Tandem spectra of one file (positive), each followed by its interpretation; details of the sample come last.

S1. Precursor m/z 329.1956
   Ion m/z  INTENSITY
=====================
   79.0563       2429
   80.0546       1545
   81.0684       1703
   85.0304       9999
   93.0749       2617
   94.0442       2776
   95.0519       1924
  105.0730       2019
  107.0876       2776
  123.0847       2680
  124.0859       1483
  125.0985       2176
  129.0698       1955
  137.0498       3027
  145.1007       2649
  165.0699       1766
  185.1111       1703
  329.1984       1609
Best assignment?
By mass alone: 129.0698 C10H9+. No confident formula. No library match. Eluted at 148 s.

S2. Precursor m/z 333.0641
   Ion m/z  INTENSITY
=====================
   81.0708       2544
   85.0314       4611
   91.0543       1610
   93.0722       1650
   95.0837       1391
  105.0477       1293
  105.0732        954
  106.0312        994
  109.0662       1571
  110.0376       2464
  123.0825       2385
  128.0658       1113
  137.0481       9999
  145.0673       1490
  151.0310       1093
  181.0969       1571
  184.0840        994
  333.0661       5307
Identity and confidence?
By mass alone: 91.0543 C7H7+, 81.0708 C6H9+. Often a marker: 91.0543 (benzyl or tropylium); isomers are possible. No confident formula. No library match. Eluted at 149 s.

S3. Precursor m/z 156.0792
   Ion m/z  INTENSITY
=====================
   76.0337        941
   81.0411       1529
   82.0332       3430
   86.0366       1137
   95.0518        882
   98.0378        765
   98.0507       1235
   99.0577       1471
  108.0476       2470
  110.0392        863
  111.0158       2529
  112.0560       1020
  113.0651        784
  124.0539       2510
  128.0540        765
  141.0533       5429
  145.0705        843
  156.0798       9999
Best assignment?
Precursor loses CH4O to 124.0539. No confident formula. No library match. Eluted at 149 s.

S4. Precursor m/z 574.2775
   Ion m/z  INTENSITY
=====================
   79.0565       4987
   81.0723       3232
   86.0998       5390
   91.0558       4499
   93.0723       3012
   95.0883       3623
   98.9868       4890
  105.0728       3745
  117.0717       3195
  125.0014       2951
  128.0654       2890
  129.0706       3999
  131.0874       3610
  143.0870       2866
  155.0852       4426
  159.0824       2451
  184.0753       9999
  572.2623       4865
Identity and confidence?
By mass alone: 155.0852 C12H11+, 129.0706 C10H9+. No confident formula. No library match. Eluted at 150 s.

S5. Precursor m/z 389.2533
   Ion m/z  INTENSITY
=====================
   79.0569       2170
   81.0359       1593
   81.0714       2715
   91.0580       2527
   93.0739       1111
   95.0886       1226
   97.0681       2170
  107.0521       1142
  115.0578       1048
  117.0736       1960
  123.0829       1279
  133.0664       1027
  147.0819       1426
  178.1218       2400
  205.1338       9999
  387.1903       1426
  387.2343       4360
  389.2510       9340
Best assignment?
No confident formula. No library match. Eluted at 151 s.

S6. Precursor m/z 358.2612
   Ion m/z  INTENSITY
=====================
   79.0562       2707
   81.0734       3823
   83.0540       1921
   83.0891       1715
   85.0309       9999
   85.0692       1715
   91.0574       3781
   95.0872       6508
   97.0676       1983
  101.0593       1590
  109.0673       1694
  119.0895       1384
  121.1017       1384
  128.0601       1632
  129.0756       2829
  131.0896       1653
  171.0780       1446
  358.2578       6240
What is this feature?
Ion formula C19H36NO5+; adduct and structure open. This scan alone may not settle the call. Some main peaks are unassigned, so the spectrum may be mixed. Eluted at 151 s.

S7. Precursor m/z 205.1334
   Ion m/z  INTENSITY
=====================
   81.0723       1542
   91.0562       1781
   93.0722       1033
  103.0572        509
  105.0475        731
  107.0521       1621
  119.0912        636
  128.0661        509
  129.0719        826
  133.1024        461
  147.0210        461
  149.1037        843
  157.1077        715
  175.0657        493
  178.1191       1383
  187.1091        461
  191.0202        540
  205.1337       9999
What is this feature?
Ion formula probably C12H17N2O+. This scan alone may not settle the call. Eluted at 152 s.

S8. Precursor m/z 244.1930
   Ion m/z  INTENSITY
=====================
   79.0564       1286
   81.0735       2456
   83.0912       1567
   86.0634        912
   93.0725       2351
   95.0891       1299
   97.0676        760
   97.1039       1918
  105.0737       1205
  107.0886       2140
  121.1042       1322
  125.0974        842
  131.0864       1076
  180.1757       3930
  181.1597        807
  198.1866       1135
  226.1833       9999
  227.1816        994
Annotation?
Precursor loses H2O to 226.1833, CH2O2 to 198.1866. No confident formula. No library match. Eluted at 152 s.

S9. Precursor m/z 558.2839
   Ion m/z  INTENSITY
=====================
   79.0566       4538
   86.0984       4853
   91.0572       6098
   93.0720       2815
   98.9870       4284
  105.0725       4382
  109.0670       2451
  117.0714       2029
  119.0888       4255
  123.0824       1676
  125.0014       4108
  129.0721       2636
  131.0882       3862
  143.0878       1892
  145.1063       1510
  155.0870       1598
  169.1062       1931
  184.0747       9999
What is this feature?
No confident formula. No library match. Eluted at 153 s.

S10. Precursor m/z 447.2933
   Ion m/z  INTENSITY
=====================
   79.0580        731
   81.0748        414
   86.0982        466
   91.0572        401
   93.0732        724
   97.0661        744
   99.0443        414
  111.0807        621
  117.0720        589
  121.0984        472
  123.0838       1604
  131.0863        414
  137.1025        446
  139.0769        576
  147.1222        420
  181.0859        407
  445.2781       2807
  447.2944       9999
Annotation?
By mass alone: 131.0863 C10H11+. No confident formula. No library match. Eluted at 154 s.

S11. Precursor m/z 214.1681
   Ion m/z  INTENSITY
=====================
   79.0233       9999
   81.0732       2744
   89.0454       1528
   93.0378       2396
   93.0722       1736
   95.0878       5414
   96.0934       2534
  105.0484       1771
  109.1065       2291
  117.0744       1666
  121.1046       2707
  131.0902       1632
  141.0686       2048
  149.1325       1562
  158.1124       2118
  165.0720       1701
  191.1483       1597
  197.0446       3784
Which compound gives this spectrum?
By mass alone: 149.1325 C11H17+. No confident formula. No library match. Eluted at 154 s.

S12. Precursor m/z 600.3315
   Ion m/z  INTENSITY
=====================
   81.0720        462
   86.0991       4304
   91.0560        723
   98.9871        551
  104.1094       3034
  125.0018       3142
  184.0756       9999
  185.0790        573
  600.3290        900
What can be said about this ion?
Ion formula probably C30H51NO9P+. This scan alone may not settle the call. Eluted at 155 s.

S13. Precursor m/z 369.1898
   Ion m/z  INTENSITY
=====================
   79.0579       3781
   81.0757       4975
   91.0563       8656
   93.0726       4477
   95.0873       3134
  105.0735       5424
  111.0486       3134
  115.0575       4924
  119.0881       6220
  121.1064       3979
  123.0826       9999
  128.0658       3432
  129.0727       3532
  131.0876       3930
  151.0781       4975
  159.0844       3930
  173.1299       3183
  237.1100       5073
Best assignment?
Ion formula probably C19H29O7+. Some main peaks are unassigned, so the spectrum may be mixed. Eluted at 155 s.

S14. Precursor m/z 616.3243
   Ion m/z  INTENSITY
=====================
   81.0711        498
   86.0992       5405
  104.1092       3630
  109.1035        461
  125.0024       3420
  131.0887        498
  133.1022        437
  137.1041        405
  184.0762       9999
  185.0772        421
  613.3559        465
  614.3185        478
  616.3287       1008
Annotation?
Ion formula C30H51NO10P+; adduct and structure open. This scan alone may not settle the call. Eluted at 155 s.
Chance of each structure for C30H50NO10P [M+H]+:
  CCCCCC(O)C=CC1C(=O)C=CC1CC=CCCCC(=O)OC(COC(C)=O)COP(=O)([O-])OCC[N+](C)(C)C (0.05)
  CCCCCC(O)C=CC1C(=O)C=CC1CC=CCCCC(=O)OCC(COP(=O)([O-])OCC[N+](C)(C)C)OC(C)=O (0.05)
  not listed (0.90)
Peak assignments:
  m/z 616.3287 C30H51NO10P+ (precursor)
  m/z 133.1022 C10H13+

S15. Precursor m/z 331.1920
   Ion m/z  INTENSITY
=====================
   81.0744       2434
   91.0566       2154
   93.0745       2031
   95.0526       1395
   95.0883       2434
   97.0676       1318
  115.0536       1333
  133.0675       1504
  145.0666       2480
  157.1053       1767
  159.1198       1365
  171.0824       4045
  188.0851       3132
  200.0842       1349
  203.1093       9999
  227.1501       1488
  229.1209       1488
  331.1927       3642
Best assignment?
Ion formula C20H27O4+; adduct and structure open. This scan alone may not settle the call. Some main peaks are unassigned, so the spectrum may be mixed. Eluted at 156 s.

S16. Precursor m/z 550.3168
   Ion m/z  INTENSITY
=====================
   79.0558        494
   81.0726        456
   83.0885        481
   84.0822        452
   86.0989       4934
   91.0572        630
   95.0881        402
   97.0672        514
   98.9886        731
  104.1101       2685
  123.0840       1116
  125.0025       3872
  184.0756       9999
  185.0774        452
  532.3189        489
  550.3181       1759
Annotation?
Ion formula probably C26H49NO9P+. Eluted at 156 s.

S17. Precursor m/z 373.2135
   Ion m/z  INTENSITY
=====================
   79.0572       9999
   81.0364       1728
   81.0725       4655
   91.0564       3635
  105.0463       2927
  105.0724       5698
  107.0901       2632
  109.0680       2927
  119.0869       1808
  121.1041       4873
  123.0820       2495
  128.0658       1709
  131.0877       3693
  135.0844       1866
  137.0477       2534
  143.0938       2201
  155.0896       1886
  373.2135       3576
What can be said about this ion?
No confident formula. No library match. Eluted at 156 s.

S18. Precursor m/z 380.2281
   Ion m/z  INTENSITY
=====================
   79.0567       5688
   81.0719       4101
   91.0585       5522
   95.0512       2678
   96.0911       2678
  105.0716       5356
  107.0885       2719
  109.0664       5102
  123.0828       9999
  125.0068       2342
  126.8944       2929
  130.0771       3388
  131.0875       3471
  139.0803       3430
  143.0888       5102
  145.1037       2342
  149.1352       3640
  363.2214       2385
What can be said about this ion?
Ion formula probably C17H34NO8+. This scan alone may not settle the call. Some main peaks are unassigned, so the spectrum may be mixed. Eluted at 157 s.

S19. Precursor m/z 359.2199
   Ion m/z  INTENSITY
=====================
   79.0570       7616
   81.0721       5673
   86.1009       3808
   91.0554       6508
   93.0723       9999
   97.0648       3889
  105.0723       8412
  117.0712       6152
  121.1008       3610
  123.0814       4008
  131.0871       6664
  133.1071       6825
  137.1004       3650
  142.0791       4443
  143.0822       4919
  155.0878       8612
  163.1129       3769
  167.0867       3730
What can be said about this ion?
Likely formula C22H30O4 ([M+H]+, ion C22H31O4+). Some main peaks are unassigned, so the spectrum may be mixed. Eluted at 157 s.

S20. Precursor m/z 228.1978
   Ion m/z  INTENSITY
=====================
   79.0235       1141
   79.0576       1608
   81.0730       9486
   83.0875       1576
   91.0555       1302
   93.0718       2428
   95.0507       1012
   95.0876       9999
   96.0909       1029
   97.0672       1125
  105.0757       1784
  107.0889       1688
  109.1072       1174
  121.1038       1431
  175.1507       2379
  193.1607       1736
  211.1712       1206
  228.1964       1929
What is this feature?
Precursor loses NH3 to 211.1712, H2O + NH3 to 193.1607. No confident formula. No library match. Eluted at 157 s.

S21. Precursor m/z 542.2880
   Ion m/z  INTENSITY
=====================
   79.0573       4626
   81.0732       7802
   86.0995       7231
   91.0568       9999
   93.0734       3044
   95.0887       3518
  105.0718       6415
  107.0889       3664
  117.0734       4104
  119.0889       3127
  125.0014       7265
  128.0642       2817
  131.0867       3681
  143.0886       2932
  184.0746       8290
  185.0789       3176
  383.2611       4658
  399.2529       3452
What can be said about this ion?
By mass alone: 131.0867 C10H11+. No confident formula. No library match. Eluted at 157 s.

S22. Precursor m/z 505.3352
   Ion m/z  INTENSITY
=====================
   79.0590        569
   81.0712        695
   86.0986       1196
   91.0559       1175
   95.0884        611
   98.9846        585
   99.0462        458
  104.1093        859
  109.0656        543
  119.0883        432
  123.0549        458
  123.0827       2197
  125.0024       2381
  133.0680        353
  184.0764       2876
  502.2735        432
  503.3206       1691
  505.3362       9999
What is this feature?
By mass alone: 109.0656 C7H9O+. No confident formula. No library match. Eluted at 158 s.

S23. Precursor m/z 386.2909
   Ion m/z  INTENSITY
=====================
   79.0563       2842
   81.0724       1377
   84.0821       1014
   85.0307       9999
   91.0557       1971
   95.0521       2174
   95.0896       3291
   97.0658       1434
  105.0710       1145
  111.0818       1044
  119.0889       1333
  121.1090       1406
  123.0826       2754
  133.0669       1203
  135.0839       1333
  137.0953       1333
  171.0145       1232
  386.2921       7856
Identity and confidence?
Ion formula probably C21H40NO5+. Some main peaks are unassigned, so the spectrum may be mixed. Eluted at 159 s.

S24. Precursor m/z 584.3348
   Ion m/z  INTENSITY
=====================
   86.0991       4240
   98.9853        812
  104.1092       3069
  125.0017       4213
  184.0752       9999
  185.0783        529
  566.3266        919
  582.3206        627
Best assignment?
Tentatively the lipid LPC 22:6;O (C30H50NO8P, [M+H]+). Eluted at 159 s.
Peak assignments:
  m/z 566.3266 C30H49NO7P+ loss of H2O
  m/z 98.9853 H4O4P+

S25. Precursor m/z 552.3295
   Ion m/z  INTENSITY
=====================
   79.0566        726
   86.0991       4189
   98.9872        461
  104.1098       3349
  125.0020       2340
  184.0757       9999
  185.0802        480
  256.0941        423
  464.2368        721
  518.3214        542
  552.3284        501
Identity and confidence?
Ion formula probably C26H51NO9P+. This scan alone may not settle the call. Eluted at 159 s.
Peak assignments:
  m/z 552.3284 C26H51NO9P+ (precursor)
  m/z 256.0941 C8H19NO6P+

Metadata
Organism or sample type: Mus musculus
Acquired on: maXis
Study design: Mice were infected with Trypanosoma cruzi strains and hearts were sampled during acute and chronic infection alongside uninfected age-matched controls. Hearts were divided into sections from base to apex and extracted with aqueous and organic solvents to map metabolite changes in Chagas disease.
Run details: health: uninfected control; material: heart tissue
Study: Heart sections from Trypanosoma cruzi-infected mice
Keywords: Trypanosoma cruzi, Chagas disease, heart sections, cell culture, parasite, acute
